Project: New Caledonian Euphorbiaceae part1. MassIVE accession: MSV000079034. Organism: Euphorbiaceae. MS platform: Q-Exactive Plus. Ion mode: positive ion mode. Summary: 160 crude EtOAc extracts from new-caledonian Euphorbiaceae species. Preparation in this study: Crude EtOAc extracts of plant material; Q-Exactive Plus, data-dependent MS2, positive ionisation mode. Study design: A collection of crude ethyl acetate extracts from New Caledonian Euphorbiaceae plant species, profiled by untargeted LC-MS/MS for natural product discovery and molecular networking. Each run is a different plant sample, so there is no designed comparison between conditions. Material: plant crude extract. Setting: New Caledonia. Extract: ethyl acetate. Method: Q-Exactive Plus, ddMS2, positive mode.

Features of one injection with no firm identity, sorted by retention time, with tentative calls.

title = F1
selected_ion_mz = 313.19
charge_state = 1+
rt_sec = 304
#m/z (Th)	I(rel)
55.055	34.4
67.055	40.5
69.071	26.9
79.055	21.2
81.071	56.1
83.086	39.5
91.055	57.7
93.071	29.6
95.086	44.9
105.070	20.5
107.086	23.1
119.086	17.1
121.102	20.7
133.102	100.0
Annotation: Small ions: 119.086 C9H11+, 107.086 C8H11+, 105.070 C8H9+, 95.086 C7H11+, 93.071 C7H9+, 91.055 C7H7+, 83.086 C6H11+, 81.071 C6H9+, 79.055 C6H7+, 69.071 C5H9+, 67.055 C5H7+, 55.055 C4H7+. Often a marker: 91.055 (benzyl or tropylium); isomers are possible.

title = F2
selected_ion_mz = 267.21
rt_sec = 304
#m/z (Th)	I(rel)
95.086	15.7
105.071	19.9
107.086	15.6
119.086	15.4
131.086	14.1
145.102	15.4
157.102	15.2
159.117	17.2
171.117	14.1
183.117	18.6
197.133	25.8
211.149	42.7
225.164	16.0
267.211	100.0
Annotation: Small ions: 171.117 C13H15+, 157.102 C12H13+, 131.086 C10H11+, 119.086 C9H11+, 107.086 C8H11+, 105.071 C8H9+, 95.086 C7H11+.

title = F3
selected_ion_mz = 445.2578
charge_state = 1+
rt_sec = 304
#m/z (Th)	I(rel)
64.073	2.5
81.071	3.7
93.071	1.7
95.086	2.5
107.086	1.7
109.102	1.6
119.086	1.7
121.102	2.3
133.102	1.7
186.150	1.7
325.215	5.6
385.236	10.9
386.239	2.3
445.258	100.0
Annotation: Small ions: 119.086 C9H11+, 109.102 C8H13+, 107.086 C8H11+, 95.086 C7H11+, 93.071 C7H9+, 81.071 C6H9+.

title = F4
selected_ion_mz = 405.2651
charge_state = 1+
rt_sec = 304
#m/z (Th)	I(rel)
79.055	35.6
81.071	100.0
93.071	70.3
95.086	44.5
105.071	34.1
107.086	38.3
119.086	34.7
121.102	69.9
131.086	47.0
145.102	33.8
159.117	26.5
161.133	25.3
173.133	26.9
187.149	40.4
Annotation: Small ions: 173.133 C13H17+, 161.133 C12H17+, 131.086 C10H11+, 119.086 C9H11+, 107.086 C8H11+, 105.071 C8H9+, 95.086 C7H11+, 93.071 C7H9+, 81.071 C6H9+, 79.055 C6H7+.

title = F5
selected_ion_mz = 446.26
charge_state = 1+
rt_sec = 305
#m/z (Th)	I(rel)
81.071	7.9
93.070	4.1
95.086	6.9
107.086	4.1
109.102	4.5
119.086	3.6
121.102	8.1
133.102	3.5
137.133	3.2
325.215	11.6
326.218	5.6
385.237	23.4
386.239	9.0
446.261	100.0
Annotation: Likely formula C24H38O6 ([M+Na]+, ion C24H38NaO6+). The selected precursor is its M+1 isotope peak. (p = 0.84)

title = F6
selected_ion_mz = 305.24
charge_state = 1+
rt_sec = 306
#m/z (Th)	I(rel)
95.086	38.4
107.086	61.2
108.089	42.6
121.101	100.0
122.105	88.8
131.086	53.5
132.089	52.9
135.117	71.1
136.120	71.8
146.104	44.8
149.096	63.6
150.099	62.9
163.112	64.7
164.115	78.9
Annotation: Small ions: 95.086 C7H11+.

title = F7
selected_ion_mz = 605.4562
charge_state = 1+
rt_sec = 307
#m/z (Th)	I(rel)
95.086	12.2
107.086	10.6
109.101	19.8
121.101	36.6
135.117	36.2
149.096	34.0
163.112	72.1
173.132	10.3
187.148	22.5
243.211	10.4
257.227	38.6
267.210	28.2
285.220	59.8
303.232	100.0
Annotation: Possibly a dimer of the ion at 303.232. Small ions: 109.101 C8H13+, 107.086 C8H11+, 95.086 C7H11+.

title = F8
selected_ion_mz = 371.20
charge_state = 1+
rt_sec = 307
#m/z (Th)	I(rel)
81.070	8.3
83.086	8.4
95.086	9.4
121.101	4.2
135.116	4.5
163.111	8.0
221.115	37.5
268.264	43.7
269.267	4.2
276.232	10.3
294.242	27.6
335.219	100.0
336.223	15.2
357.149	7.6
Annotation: Small ions: 95.086 C7H11+, 83.086 C6H11+, 81.070 C6H9+.
